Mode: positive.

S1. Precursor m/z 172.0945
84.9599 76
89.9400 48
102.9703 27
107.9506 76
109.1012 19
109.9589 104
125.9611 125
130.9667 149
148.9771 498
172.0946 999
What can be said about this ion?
Reads as inorganic or metal-containing ion. Observed at 0.6 min.

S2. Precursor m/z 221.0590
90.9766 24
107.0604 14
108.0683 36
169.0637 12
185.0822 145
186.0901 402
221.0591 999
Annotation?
Ion C10H10ClN4+, likely [M+H]+ of C10H9ClN4; structure open. Observed at 2.4 min.
Chance of each structure for C10H9ClN4 [M+H]+: 4-N-(6-chloropyridazin-3-yl)benzene-1,4-diamine, Nc1ccc(Nc2ccc(Cl)nn2)cc1 (22%) | Nc1ccc(Nc2nccc(Cl)n2)cc1 (in silico) (3%) | something else (75%)
Assigned peaks: 185.0822 = C10H9N4+ loss of HCl | 186.0901 = C10H10N4+• | 221.0591 = C10H10ClN4+ precursor

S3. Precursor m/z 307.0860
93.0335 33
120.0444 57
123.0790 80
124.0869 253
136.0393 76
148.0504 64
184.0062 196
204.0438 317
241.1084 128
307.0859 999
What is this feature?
[M+H]+ of C13H14N4O3S; a weak lead is Cc1cc(C)nc(NS(=O)(=O)c2ccc(NC=O)cc2)n1 or something close to it. Class: Benzene and substituted derivatives. Observed at 3.1 min.
Chance of each structure for C13H14N4O3S [M+H]+: Cc1cc(C)nc(NS(=O)(=O)c2ccc(NC=O)cc2)n1 (43%) | something else (57%)
Assigned peaks: 93.0335 = C6H5O+ | 120.0444 = C7H6NO+ | 123.0790 = C6H9N3+• | 124.0869 = C6H10N3+ | 136.0393 = C7H6NO2+ | 148.0504 = C7H6N3O+ | 184.0062 = C7H6NO3S+ | 204.0438 = C6H10N3O3S+ | 241.1084 = C13H13N4O+ loss of H2O2S | 307.0859 = C13H15N4O3S+ precursor

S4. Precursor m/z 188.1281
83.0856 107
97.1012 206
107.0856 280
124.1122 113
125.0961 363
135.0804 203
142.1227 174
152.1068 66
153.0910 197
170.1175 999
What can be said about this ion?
Tentatively 9-amino-9-oxononanoic acid, NC(=O)CCCCCCCC(=O)O (C9H17NO3, [M+H]+). Class: Fatty Acyls. Observed at 3.1 min.
Chance of each structure for C9H17NO3 [M+H]+: 9-amino-9-oxononanoic acid, NC(=O)CCCCCCCC(=O)O (53%) | 8-amino-7-oxononanoic acid, CC(N)C(=O)CCCCCC(=O)O (7%) | 8-amino-2-methyl-8-oxooctanoic acid, CC(CCCCCC(N)=O)C(=O)O (5%) | something else (35%)
Assigned peaks: 83.0856 = C6H11+ | 97.1012 = C7H13+ loss of C2H5NO3 | 107.0856 = C8H11+ loss of CH7NO3 | 124.1122 = C8H14N+ loss of CH2O2 + H2O | 125.0961 = C8H13O+ loss of CH5NO2 | 135.0804 = C9H11O+ loss of 2 H2O + NH3 | 142.1227 = C8H16NO+ loss of CH2O2 | 152.1068 = C9H14NO+ loss of 2 H2O | 153.0910 = C9H13O2+ loss of H2O + NH3 | 170.1175 = C9H16NO2+ loss of H2O

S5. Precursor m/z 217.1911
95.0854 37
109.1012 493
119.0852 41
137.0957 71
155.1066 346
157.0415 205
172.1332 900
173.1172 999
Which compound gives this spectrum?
Precursor loses C2H7N to 172.1332. By mass alone: 172.1332 C9H18NO2+, 109.1012 C8H13+. Observed at 3.2 min.

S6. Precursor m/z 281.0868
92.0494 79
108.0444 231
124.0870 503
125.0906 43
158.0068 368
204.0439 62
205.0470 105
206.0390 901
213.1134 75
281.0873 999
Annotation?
By mass alone: 124.0870 C6H10N3+, 108.0444 C6H6NO+, 92.0494 C6H6N+. Observed at 3.2 min.

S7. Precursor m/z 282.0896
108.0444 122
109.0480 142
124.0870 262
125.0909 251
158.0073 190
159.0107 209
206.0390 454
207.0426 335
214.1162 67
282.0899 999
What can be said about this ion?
By mass alone: 124.0870 C6H10N3+, 108.0444 C6H6NO+. Observed at 3.3 min.

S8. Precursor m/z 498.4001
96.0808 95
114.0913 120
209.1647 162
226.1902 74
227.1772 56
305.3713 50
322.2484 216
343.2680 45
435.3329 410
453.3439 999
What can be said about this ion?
By mass alone: 114.0913 C6H12NO+, 96.0808 C6H10N+. Observed at 3.3 min.

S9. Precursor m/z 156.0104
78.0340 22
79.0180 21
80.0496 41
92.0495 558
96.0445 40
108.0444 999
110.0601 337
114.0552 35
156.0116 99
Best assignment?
By mass alone: 108.0444 C6H6NO+, 92.0495 C6H6N+. Observed at 3.3 min.

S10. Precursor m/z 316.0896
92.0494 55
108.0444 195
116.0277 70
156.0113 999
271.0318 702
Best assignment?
Precursor loses C2H7N to 271.0318. By mass alone: 108.0444 C6H6NO+, 92.0494 C6H6N+. Observed at 3.3 min.

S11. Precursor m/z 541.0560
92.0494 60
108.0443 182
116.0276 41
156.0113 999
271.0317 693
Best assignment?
The ion at 271.0317 would be the monomer if this is a proton-bound dimer. By mass alone: 108.0443 C6H6NO+, 92.0494 C6H6N+. Observed at 3.3 min.

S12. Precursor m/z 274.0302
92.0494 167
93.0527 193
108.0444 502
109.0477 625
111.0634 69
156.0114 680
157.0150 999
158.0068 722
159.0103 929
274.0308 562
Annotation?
By mass alone: 92.0494 C6H6N+. Observed at 3.3 min.

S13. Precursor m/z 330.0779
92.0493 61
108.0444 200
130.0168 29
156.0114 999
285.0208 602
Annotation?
Precursor loses C2H7N to 285.0208. By mass alone: 108.0444 C6H6NO+, 92.0493 C6H6N+. Observed at 3.7 min.

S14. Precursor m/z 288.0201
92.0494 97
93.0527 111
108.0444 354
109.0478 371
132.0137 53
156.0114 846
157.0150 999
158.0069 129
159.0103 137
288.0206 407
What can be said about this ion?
[M+H]+ of C10H10ClN3O3S; a weak lead is Cc1onc(NS(=O)(=O)c2ccc(N)cc2)c1Cl or something close to it. Observed at 3.7 min.
Chance of each structure for C10H10ClN3O3S [M+H]+: Cc1onc(NS(=O)(=O)c2ccc(N)cc2)c1Cl (42%) | something else (58%)
Assigned peaks: 92.0494 = C6H6N+ | 108.0444 = C6H6NO+ | 156.0114 = C6H6NO2S+ | 159.0103 = C6H7O3S+ | 288.0206 = C10H11ClN3O3S+ precursor

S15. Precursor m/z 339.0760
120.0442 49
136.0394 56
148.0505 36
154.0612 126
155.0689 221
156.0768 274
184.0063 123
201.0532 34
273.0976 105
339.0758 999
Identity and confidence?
[M+H]+ of C13H14N4O5S; a weak lead is COc1cc(NS(=O)(=O)c2ccc(NC=O)cc2)nc(OC)n1 or something close to it. Class: Benzene and substituted derivatives. Observed at 4.1 min.
Chance of each structure for C13H14N4O5S [M+H]+: COc1cc(NS(=O)(=O)c2ccc(NC=O)cc2)nc(OC)n1 (31%) | COc1cc(OC)nc(NS(=O)(=O)c2ccc(NC=O)cc2)n1 (in silico) (6%) | something else (63%)
Assigned peaks: 120.0442 = C7H6NO+ | 136.0394 = C7H6NO2+ | 148.0505 = C7H6N3O+ | 154.0612 = C6H8N3O2+ | 155.0689 = C6H9N3O2+• | 156.0768 = C6H10N3O2+ | 184.0063 = C7H6NO3S+ | 273.0976 = C13H13N4O3+ loss of H2O2S | 339.0758 = C13H15N4O5S+ precursor

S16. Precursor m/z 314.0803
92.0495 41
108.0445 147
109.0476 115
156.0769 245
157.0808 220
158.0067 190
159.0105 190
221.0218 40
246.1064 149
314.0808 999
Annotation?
By mass alone: 156.0769 C6H10N3O2+, 108.0445 C6H6NO+, 92.0495 C6H6N+. Observed at 4.3 min.

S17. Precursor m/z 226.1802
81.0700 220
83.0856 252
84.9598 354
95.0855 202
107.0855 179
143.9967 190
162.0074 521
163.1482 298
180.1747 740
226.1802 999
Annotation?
Ion formula probably C13H24NO2+. Observed at 4.7 min.
Assigned peaks: 81.0700 = C6H9+ | 83.0856 = C6H11+ | 95.0855 = C7H11+ | 107.0855 = C8H11+ | 163.1482 = C12H19+ loss of CH5NO2 | 180.1747 = C12H22N+ loss of CH2O2 | 226.1802 = C13H24NO2+ precursor

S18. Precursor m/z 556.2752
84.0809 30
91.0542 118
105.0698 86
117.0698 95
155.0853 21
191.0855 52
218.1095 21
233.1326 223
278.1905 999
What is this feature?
Tentative formulas, best first: C27H42NO11+, score 0.87. Assuming C27H42NO11+: assigned ions: 278.1905 C20H24N+, 233.1326 C18H17+, 191.0855 C15H11+, 117.0698 C9H9+, 105.0698 C8H9+, 91.0542 C7H7+. Observed at 4.8 min.

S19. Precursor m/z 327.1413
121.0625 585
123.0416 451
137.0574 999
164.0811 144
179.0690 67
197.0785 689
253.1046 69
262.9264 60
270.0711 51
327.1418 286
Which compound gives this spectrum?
Ion C14H24NaO7+, likely [M+Na]+ of C14H24O7; structure open. Observed at 4.9 min.
Assigned peaks: 121.0625 = C6H10NaO+ | 123.0416 = C5H8NaO2+ | 137.0574 = C6H10NaO2+ | 197.0785 = C8H14NaO4+ | 253.1046 = C11H18NaO5+ loss of C3H6O2 | 327.1418 = C14H24NaO7+ precursor

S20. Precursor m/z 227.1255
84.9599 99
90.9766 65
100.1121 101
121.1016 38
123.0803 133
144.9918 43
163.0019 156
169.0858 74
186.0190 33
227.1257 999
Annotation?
Ion formula probably C10H20NaO4+. This spectrum alone may not be enough to confirm it. Observed at 4.9 min.

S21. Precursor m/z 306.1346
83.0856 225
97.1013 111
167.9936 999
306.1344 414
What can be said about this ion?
Ion formula probably C17H24NS2+. Observed at 5.0 min.
Assigned peaks: 83.0856 = C6H11+ | 97.1013 = C7H13+ | 167.9936 = C7H6NS2+ | 306.1344 = C17H24NS2+ precursor

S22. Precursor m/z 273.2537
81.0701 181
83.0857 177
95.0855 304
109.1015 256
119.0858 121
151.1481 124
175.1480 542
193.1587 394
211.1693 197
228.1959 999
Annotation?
Precursor loses C2H7N to 228.1959. By mass alone: 151.1481 C11H19+, 109.1015 C8H13+, 95.0855 C7H11+, 83.0857 C6H11+, 81.0701 C6H9+. Tentative formulas, best first: C15H33N2O2+, score 0.10. Observed at 5.2 min.

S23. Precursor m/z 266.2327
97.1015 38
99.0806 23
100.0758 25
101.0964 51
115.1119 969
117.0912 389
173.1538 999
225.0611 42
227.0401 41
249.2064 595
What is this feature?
Likely Tri(propylene glycol) butyl ether, CCCCOCC(C)OCC(C)OCC(C)O (C13H28O4, [M+NH4]+). Observed at 5.2 min.
Chance of each structure for C13H28O4 [M+NH4]+: Tri(propylene glycol) butyl ether, CCCCOCC(C)OCC(C)OCC(C)O (71%) | 3-[3-(3-butoxypropoxy)propoxy]propan-1-ol, CCCCOCCCOCCCOCCCO (8%) | something else (21%)
Assigned peaks: 101.0964 = C6H13O+ | 115.1119 = C7H15O+ | 117.0912 = C6H13O2+ | 173.1538 = C10H21O2+ loss of C3H11NO2 | 249.2064 = C13H29O4+ loss of NH3

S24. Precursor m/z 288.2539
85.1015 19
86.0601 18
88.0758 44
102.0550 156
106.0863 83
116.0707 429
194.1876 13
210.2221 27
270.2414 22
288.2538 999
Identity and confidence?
[M+H]+ of C16H33NO3; a weak lead is 2-(dodecylamino)-3-hydroxybutanoic acid, CCCCCCCCCCCCNC(C(=O)O)C(C)O or something close to it. Observed at 5.4 min.
Chance of each structure for C16H33NO3 [M+H]+: 2-(dodecylamino)-3-hydroxybutanoic acid, CCCCCCCCCCCCNC(C(=O)O)C(C)O (58%) | something else (42%)
Assigned peaks: 85.1015 = C6H13+ | 86.0601 = C4H8NO+ | 88.0758 = C4H10NO+ | 102.0550 = C4H8NO2+ | 106.0863 = C4H12NO2+ | 116.0707 = C5H10NO2+ | 210.2221 = C14H28N+ loss of C2H6O3 | 288.2538 = C16H34NO3+ precursor

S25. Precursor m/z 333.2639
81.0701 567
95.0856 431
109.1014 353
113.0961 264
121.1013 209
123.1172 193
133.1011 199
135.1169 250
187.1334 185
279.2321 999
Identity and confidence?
Ion C18H37O5+, likely [M+H]+ of C18H36O5; structure open. Class: Fatty Acyls. Observed at 5.4 min.
Chance of each structure for C18H36O5 [M+H]+: 9,11,12-trihydroxyoctadecanoic acid, CCCCCCC(O)C(O)CC(O)CCCCCCCC(=O)O (9%) | 10,11,12-trihydroxyoctadecanoic acid, CCCCCCC(O)C(O)C(O)CCCCCCCCC(=O)O (6%) | 9,10,12-trihydroxyoctadecanoic acid, CCCCCCC(O)CC(O)C(O)CCCCCCCC(=O)O (5%) | something else (80%)
Assigned peaks: 81.0701 = C6H9+ | 95.0856 = C7H11+ | 109.1014 = C8H13+ | 113.0961 = C7H13O+ | 121.1013 = C9H13+ | 123.1172 = C9H15+ | 133.1011 = C10H13+ | 135.1169 = C10H15+ | 187.1334 = C10H19O3+ | 279.2321 = C18H31O2+ loss of 3 H2O

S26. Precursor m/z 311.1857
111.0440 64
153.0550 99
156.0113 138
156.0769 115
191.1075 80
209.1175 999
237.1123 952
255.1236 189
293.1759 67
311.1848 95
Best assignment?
Ion C17H27O5+, likely [M+H]+ of C17H26O5; structure open. Observed at 5.5 min.
Assigned peaks: 111.0440 = C6H7O2+ | 153.0550 = C8H9O3+ | 191.1075 = C12H15O2+ | 209.1175 = C12H17O3+ | 237.1123 = C13H17O4+ loss of C4H10O | 255.1236 = C13H19O5+ loss of C4H8 | 293.1759 = C17H25O4+ loss of H2O | 311.1848 = C17H27O5+ precursor

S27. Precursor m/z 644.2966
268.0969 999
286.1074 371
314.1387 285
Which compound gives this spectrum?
Ion formula probably C36H42N3O8+. This ion alone may not settle the call. Observed at 5.6 min.
Assigned peaks: 268.0969 = C16H14NO3+ | 286.1074 = C16H16NO4+ | 314.1387 = C18H20NO4+

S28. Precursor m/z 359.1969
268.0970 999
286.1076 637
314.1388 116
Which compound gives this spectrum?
Ion formula probably C20H27N2O4+. Much of the strong signal is not assigned to this ion. Observed at 5.7 min.

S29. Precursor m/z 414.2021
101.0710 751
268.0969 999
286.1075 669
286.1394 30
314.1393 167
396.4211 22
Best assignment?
Tentative formulas, best first: C22H28N3O5+, score 0.86. If right, neutral C22H27N3O5, [M+H]+. Assuming C22H28N3O5+: main product ions: 314.1393 C18H20NO4+, 286.1075 C16H16NO4+, 268.0969 C16H14NO3+, 101.0710 C4H9N2O+. Observed at 5.7 min.

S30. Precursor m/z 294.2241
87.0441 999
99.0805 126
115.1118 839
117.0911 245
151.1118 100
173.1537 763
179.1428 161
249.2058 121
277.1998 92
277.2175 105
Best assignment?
By mass alone: 87.0441 C4H7O2+. Observed at 5.8 min.

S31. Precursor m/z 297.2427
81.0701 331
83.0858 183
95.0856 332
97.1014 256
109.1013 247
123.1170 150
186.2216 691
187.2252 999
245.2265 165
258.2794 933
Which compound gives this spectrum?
Ion formula C18H33O3+; adduct and structure open. Observed at 5.8 min.

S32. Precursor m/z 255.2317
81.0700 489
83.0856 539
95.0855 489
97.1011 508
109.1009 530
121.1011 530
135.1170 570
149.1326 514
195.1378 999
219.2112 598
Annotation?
Ion formula C16H31O2+; adduct and structure open. Class: Fatty Acyls. Observed at 5.8 min.
Assigned peaks: 81.0700 = C6H9+ | 83.0856 = C6H11+ | 95.0855 = C7H11+ | 97.1011 = C7H13+ | 109.1009 = C8H13+ | 121.1011 = C9H13+ | 135.1170 = C10H15+ | 219.2112 = C16H27+ loss of 2 H2O

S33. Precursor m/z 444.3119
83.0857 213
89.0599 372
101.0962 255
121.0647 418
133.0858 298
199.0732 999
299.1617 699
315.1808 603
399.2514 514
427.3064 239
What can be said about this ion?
By mass alone: 133.0858 C6H13O3+, 121.0647 C8H9O+, 101.0962 C6H13O+, 89.0599 C4H9O2+, 83.0857 C6H11+. Observed at 6.0 min.

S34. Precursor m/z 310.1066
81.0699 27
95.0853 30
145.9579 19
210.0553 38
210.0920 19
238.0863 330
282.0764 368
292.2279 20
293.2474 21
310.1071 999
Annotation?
Ion formula probably C18H16NO4+. Observed at 6.1 min.
Assigned peaks: 81.0699 = C6H9+ | 210.0553 = C13H8NO2+ | 210.0920 = C14H12NO+ | 238.0863 = C15H12NO2+ loss of C3H4O2 | 282.0764 = C16H12NO4+ loss of C2H4 | 310.1071 = C18H16NO4+ precursor

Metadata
Acquired on: Q Exactive
Run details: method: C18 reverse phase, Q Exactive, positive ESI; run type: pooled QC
Study: Lab ETNP 2017 and 2018
